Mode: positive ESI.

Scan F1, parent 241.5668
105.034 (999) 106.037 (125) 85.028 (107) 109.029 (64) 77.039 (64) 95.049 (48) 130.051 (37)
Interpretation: No formula scored well. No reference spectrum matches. RT 1.3 min.

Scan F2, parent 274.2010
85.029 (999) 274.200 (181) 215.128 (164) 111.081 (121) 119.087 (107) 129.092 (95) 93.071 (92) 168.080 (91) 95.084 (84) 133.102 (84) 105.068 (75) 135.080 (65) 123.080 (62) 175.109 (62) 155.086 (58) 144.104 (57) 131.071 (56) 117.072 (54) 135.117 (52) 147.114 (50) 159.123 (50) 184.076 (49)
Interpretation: Ion formula probably C14H28NO4+. RT 3.3 min.
Peak assignments: 274.200 C14H28NO4+ (precursor); 215.128 C11H19O4+ (C3H9N lost); 135.117 C10H15+; 135.080 C9H11O+; 133.102 C10H13+; 131.071 C6H11O3+; 129.092 C7H13O2+; 123.080 C8H11O+; 111.081 C7H11O+; 85.029 C4H5O2+

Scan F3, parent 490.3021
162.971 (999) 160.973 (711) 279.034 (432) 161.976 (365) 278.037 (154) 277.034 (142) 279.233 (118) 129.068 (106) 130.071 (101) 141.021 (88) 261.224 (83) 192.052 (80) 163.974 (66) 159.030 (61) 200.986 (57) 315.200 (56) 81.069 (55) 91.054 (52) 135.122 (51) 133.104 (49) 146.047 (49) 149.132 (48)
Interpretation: Ion formula C24H44NO9+; adduct and structure open. This scan alone may not settle the call. Some main peaks are unassigned, so the spectrum may be mixed. RT 5.2 min.

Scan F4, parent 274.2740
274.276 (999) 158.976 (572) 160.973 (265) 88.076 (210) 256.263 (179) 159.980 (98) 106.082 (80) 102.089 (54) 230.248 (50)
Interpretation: Ion formula C16H36NO2+; adduct and structure open. RT 5.2 min.

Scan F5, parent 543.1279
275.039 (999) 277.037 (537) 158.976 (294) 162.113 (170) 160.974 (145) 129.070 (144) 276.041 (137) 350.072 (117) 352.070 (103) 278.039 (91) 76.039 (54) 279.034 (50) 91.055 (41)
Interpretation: Low-mass fragments fit 162.113 C7H16NO3+, 129.070 C10H9+, 76.039 C2H6NO2+. No formula scored well. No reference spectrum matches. RT 5.4 min.

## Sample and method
Source: Homo sapiens
Mass spectrometer: maXis
This injection: material: urine; treatment: shipping simulation
Data set: Urine Storage Study 5.16.22
Accession: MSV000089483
